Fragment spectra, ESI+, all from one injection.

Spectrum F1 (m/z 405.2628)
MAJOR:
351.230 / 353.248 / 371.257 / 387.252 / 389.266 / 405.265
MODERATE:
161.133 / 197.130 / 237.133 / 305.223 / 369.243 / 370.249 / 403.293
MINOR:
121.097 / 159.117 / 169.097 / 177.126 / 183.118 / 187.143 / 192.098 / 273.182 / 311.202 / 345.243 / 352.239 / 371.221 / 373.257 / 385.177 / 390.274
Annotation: Ion formula C24H37O5+; adduct and structure open. Observed at 285 s.

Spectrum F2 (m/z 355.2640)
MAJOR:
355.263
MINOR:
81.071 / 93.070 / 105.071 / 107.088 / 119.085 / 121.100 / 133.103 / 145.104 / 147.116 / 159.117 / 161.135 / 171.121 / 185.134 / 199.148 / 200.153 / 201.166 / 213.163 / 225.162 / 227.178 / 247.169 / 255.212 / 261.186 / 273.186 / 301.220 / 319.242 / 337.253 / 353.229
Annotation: Ion formula C24H35O2+; adduct and structure open. May be an in-source fragment. Observed at 277 s.

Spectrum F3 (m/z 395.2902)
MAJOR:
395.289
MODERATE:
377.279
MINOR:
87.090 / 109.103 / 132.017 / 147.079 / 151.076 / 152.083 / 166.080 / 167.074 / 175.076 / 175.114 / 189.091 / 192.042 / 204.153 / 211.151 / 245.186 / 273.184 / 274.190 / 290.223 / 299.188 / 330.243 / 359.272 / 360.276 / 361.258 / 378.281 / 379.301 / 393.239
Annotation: Best ion formula, uncertain: C22H39N2O4+. This scan alone may not settle the call. Observed at 296 s.

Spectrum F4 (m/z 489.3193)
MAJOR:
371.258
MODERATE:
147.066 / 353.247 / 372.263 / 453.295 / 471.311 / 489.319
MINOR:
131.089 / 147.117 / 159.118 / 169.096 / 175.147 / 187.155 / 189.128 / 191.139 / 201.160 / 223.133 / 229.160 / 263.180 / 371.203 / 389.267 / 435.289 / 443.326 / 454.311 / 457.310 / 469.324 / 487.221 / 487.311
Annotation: Best ion formula, uncertain: C29H45O6+. This scan alone may not settle the call. (p = 0.78). Observed at 271 s.
Peaks: 147.066 C6H11O4+; 147.117 C11H15+; 159.118 C12H15+; 189.128 C13H17O+; 223.133 C13H19O3+; 229.160 C16H21O+; 263.180 C20H23+; 353.247 C24H33O2+ (C5H12O4 lost); 371.258 C24H35O3+ (C5H10O3 lost); 435.289 C29H39O3+ (3 H2O lost); 471.311 C29H43O5+ (H2O lost); 489.319 precursor

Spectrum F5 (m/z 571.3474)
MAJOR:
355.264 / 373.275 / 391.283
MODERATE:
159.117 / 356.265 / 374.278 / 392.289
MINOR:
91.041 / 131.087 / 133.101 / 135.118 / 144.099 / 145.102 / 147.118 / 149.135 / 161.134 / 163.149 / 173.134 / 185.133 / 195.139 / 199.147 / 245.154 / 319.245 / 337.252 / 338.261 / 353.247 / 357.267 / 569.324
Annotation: Ion formula C30H51O10+; adduct and structure open. This scan alone may not settle the call. Observed at 268 s.

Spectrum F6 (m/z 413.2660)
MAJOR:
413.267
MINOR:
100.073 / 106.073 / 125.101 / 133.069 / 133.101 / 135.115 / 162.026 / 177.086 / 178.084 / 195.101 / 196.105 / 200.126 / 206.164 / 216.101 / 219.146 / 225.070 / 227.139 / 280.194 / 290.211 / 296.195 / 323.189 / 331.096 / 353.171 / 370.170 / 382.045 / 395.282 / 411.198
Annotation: Best ion formula, uncertain: C24H38NaO4+. Observed at 281 s.

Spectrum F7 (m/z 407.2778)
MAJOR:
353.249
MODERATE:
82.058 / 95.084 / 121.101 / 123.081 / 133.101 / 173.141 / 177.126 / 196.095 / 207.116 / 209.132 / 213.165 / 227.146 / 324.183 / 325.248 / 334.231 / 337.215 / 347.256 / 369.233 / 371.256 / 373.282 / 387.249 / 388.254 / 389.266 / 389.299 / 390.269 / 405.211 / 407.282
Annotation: Best ion formula, uncertain: C24H39O5+. Observed at 271 s.

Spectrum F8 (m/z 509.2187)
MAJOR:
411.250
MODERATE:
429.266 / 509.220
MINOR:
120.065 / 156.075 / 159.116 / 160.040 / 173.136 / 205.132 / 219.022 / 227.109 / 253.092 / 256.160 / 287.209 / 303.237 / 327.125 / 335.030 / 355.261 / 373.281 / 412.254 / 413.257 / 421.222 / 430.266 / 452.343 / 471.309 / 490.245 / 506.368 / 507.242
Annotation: C24H38NaO8S+; most likely C24H38O8S as [M+Na]+. No structure assigned. Class: Steroids and steroid derivatives. (p = 0.83). Observed at 273 s.
Peaks: 159.116 C12H15+; 303.237 C17H35O2S+; 327.125 C14H24NaO5S+ (C10H14O3 lost); 355.261 C22H36NaO2+ (C2H2O6S lost); 411.250 C24H36NaO4+ (H2O4S lost); 509.220 precursor

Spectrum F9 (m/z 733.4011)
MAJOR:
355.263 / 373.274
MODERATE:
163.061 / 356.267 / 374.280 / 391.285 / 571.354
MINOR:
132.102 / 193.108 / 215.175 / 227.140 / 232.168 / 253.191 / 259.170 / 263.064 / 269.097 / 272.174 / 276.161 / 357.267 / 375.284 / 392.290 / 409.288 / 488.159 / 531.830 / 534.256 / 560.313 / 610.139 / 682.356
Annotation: Ion formula C36H61O15+; adduct and structure open. This scan alone may not settle the call. (p = 0.90). Observed at 291 s.
Peaks: 163.061 C6H11O5+; 193.108 C8H17O5+; 259.170 C17H23O2+; 269.097 C20H13O+; 355.263 C24H35O2+; 373.274 C24H37O3+; 391.285 C24H39O4+
Structure candidates for C36H60O15 [M+H]+, most likely first: 11% CC(CCC(=O)O)C1CCC2C3C(OC4OC(CO)C(O)C(O)C4O)CC4CC(O)CCC4(C)C3CC(OC3OC(CO)C(O)C(O)C3O)C12C; 3% CC(CCC(=O)OC1C(O)C(CO)OC1(CO)OC1OC(CO)C(O)C(O)C1O)C1CCC2C3C(O)CC4CC(O)CCC4(C)C3CC(O)C12C; 3% CC(CCC(=O)OCC1(OC2OC(CO)C(O)C(O)C2O)OC(CO)C(O)C1O)C1CCC2C3C(O)CC4CC(O)CCC4(C)C3CC(O)C12C; 83% none of these

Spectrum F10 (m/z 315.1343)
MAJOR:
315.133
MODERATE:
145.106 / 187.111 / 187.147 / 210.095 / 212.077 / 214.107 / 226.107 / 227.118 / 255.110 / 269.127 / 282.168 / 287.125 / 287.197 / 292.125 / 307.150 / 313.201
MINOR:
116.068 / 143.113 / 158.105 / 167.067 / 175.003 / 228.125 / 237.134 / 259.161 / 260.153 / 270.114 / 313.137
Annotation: Best ion formula, uncertain: C17H19N2O4+. Observed at 268 s.

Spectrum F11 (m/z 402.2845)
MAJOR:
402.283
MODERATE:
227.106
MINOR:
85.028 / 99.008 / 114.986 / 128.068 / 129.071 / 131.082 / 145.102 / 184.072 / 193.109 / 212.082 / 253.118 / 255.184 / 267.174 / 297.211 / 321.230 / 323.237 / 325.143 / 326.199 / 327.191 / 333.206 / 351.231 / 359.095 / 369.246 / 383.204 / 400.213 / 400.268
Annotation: Small ions: 145.102 C11H13+, 129.071 C10H9+, 99.008 C4H3O3+, 85.028 C4H5O2+. No confident formula. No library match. Observed at 288 s.

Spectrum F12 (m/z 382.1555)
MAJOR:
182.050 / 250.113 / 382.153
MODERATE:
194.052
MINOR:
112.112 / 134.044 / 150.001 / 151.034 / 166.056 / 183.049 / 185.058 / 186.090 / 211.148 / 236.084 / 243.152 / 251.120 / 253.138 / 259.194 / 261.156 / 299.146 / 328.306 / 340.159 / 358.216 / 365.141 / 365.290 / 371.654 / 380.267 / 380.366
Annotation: Losses from the precursor: C5H8O4 to 250.113. Small ions: 112.112 C7H14N+. No confident formula. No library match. Observed at 274 s.

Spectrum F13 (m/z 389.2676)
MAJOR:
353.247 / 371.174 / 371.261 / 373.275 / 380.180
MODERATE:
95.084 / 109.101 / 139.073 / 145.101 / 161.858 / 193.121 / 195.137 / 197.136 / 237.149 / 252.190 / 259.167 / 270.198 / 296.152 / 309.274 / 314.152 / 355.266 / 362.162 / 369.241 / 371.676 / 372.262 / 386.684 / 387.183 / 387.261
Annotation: Best ion formula, uncertain: C24H37O4+. Some main peaks are unassigned, so the spectrum may be mixed. Observed at 268 s.

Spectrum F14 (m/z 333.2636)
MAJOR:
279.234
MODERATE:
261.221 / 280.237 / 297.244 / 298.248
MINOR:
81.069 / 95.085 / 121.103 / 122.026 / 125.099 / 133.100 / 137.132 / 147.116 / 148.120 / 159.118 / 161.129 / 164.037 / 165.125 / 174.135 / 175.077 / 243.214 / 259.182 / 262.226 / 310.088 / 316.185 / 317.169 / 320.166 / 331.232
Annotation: Ion formula C18H37O5+; adduct and structure open. This scan alone may not settle the call. (p = 0.96). Observed at 286 s.
Peaks: 95.085 C7H11+; 137.132 C10H17+ (C8H20O5 lost); 159.118 C12H15+ (C6H22O5 lost); 261.221 C18H29O+ (H8O4 lost); 279.234 C18H31O2+ (3 H2O lost); 297.244 C18H33O3+ (2 H2O lost)
Structure candidates for C18H36O5 [M+H]+, most likely first: 11% Isophloionolic acid, O=C(O)CCCCCCCC(O)C(O)CCCCCCCCO; 4% 9,10,12-trihydroxyoctadecanoic acid, CCCCCCC(O)CC(O)C(O)CCCCCCCC(=O)O; 3% 9,10,13-trihydroxystearic acid, CCCCCC(O)CCC(O)C(O)CCCCCCCC(=O)O; 82% none of these

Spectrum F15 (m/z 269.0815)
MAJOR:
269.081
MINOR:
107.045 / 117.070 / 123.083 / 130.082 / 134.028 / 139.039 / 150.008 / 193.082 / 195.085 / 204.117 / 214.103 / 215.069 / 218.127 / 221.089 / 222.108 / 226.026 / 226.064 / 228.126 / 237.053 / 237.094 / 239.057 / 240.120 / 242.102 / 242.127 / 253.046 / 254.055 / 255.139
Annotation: Best ion formula, uncertain: C16H13O4+. Observed at 292 s.

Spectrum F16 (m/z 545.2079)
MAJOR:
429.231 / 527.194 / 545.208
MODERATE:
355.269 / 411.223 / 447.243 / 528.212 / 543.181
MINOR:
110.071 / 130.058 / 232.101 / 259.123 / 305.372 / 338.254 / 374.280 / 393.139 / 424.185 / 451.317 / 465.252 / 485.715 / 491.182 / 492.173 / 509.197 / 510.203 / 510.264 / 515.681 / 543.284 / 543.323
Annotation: Losses from the precursor: SO3 to 465.252. Small ions: 110.071 C5H8N3+. No confident formula. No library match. Observed at 280 s.

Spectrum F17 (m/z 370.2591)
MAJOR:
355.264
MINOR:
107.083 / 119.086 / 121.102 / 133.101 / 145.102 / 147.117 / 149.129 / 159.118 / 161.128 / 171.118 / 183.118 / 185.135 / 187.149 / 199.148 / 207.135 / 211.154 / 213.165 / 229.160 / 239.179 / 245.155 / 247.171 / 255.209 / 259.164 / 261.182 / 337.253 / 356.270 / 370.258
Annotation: Small ions: 159.118 C12H15+, 133.101 C10H13+. No confident formula. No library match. Observed at 293 s.

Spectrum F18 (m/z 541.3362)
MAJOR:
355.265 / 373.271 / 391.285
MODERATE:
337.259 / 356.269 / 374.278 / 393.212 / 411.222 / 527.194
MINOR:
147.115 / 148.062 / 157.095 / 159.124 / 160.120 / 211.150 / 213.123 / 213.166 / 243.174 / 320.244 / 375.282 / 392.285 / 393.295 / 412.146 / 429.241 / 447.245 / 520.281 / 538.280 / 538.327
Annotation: Best ion formula, uncertain: C29H49O9+. This scan alone may not settle the call. Some main peaks are unassigned, so the spectrum may be mixed. Observed at 283 s.

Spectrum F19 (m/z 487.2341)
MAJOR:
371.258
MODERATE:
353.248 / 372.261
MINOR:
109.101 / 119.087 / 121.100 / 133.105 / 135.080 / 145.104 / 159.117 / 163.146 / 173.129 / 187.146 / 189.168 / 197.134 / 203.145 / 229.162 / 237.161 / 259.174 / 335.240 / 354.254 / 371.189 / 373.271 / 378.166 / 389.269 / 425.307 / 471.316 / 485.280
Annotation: Best ion formula, uncertain: C24H39O8S+. This scan alone may not settle the call. Observed at 272 s.

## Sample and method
Organism: Mus musculus
Mass spectrometer: maXis
Preparation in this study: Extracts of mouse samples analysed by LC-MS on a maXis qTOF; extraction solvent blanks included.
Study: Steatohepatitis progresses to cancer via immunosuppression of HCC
Tags: HCC, NAFLD, NASH
